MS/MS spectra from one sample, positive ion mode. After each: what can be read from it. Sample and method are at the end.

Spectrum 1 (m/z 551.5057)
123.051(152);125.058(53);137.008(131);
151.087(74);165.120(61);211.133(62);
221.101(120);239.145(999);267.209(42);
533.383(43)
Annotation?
Composition C35H67O4+; not identified further. This scan alone may not settle the call. It comes off at 28.3 min.

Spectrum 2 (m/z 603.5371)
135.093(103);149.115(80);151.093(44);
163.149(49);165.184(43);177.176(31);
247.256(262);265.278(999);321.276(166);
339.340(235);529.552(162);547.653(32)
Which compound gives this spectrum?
Composition C39H71O4+; not identified further. This scan alone may not settle the call. Some main peaks are unassigned, so the spectrum may be mixed. It comes off at 28.3 min.

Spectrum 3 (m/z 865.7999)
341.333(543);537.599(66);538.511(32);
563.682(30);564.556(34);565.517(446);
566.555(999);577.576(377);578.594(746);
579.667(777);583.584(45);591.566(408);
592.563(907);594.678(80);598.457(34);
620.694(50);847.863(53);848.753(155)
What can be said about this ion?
Ion formula probably C53H105N2O6+. This scan alone may not settle the call. It comes off at 28.3 min.

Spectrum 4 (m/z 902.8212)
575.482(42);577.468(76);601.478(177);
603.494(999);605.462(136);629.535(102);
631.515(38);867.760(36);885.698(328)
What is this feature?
Ion formula probably C57H108NO6+. It comes off at 28.3 min.

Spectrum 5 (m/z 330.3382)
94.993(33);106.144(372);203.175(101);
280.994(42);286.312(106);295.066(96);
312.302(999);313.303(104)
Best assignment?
Ion formula probably C20H44NO2+. It comes off at 28.3 min.

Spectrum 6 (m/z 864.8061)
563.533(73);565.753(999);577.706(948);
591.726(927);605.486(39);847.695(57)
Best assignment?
Ion formula probably C54H106NO6+. It comes off at 28.4 min.

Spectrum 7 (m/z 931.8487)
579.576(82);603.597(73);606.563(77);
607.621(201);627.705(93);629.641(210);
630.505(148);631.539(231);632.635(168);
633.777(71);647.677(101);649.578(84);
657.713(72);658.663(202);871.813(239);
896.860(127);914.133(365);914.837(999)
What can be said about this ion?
Ion formula probably C58H111N2O6+. This ion alone may not settle the call. It comes off at 28.5 min.

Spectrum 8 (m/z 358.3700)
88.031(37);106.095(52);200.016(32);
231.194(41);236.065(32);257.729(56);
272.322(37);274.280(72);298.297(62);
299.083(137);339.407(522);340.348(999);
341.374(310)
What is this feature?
Composition C22H48NO2+; not identified further. This scan alone may not settle the call. Some main peaks are unassigned, so the spectrum may be mixed. It comes off at 28.5 min.

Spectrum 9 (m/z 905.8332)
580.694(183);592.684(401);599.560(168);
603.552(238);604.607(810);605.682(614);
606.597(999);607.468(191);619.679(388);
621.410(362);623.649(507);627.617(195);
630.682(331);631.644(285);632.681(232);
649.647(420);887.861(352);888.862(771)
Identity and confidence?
Ion formula probably C56H109N2O6+. This ion alone may not settle the call. It comes off at 28.5 min.

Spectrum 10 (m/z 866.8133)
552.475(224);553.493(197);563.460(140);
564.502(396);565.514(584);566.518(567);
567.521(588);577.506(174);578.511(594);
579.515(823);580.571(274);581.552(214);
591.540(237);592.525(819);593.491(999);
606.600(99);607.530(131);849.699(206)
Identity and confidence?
Ion formula probably C54H106NO6+. What was isolated is the M+2 isotope of that ion. It comes off at 28.5 min.

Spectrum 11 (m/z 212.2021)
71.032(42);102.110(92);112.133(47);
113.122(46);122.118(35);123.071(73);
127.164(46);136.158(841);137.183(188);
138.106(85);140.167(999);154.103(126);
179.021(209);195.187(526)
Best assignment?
Composition C13H26NO+; not identified further. This scan alone may not settle the call. Some main peaks are unassigned, so the spectrum may be mixed. It comes off at 28.5 min.

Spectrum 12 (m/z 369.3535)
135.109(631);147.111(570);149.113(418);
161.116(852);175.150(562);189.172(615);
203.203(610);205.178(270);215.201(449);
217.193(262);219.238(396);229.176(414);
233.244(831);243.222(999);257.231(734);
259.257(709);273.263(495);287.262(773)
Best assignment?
Composition C27H45+; not identified further. This scan alone may not settle the call. Some main peaks are unassigned, so the spectrum may be mixed. It comes off at 28.6 min.

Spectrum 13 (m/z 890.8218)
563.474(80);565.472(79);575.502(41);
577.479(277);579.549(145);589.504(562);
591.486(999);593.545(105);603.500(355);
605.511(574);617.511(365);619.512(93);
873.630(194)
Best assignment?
Composition C56H108NO6+; not identified further. This scan alone may not settle the call. It comes off at 28.6 min.

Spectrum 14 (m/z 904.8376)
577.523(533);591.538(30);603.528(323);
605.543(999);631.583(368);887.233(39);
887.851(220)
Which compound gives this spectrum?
Composition C57H110NO6+; not identified further. This scan alone may not settle the call. It comes off at 28.6 min.
Peak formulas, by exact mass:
  605.543 C38H71NO4+•
  577.523 C37H69O4+

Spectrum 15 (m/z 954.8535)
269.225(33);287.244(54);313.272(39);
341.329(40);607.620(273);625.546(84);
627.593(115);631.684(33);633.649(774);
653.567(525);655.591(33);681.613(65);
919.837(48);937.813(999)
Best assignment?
Composition C61H112NO6+; not identified further. It comes off at 28.6 min.

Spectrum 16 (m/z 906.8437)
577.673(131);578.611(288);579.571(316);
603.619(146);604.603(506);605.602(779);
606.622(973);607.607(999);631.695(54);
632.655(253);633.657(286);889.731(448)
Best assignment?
Composition C57H110NO6+; not identified further. What was isolated is the M+2 isotope of that ion. It comes off at 28.7 min.

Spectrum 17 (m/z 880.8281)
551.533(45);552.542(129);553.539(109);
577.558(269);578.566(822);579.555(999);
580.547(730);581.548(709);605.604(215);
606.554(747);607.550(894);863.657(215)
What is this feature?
Ion formula probably C55H108NO6+. What was isolated is the M+2 isotope of that ion. It comes off at 28.7 min.

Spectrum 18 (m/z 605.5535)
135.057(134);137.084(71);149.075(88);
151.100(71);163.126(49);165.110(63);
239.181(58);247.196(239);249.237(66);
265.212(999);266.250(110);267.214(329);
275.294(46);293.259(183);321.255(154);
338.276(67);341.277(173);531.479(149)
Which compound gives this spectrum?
Ion formula probably C39H73O4+. This scan alone may not settle the call. Some main peaks are unassigned, so the spectrum may be mixed. It comes off at 28.7 min.

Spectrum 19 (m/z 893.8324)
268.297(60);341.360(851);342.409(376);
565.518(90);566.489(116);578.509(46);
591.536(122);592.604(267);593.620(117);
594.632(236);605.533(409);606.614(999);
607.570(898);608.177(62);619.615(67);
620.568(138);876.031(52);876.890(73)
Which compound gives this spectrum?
Ion formula probably C55H109N2O6+. This ion alone may not settle the call. It comes off at 28.8 min.

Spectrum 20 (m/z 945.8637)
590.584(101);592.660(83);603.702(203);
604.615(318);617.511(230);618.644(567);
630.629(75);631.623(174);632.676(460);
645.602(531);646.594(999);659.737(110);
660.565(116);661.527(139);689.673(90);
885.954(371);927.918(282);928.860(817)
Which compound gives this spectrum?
Ion formula probably C59H113N2O6+. This ion alone may not settle the call. It comes off at 28.8 min.
Peak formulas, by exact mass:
  928.860 C59H112N2O5+•
  646.594 C42H78O4+•
  632.676 C43H86NO+

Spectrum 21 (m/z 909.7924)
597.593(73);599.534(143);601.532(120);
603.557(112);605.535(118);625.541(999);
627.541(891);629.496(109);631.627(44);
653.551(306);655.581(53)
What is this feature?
Likely formula C57H106O6 ([M+Na]+, ion C57H106NaO6+). This scan alone may not settle the call. It comes off at 28.8 min.
Peak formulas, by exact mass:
  653.551 C41H74NaO4+
  625.541 C36H74NaO6+
  603.557 C36H75O6+

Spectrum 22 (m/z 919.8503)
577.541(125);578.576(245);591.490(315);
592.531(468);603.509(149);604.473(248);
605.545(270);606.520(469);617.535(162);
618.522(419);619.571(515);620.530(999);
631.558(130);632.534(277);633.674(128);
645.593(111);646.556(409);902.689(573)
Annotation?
Ion formula probably C57H111N2O6+. This ion alone may not settle the call. It comes off at 28.9 min.

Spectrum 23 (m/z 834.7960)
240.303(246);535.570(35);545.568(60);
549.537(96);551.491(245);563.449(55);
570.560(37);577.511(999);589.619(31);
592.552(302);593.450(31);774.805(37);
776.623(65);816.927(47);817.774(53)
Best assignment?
Ion formula probably C53H104NO5+. It comes off at 28.9 min.
Peak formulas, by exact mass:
  577.511 C36H67NO4+•
  545.568 C38H73O+

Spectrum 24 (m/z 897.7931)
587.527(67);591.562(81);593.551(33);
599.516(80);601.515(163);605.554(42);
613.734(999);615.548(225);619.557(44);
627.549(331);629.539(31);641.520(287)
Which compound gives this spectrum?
Composition C56H106NaO6+; not identified further. This ion alone may not settle the call. It comes off at 28.9 min.

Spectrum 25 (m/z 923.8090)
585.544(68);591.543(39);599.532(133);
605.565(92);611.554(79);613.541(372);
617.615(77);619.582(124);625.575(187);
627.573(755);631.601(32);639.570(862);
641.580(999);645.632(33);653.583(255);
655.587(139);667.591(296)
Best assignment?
Composition C58H108NaO6+; not identified further. This ion alone may not settle the call. It comes off at 28.9 min.

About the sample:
Sample origin: Homo sapiens
Acquired on: LTQ Orbitrap Velos
Material: cells
Strain: HEK293T
Treatment: viral protein NSP1 plasmid
Time: 48 h
Study: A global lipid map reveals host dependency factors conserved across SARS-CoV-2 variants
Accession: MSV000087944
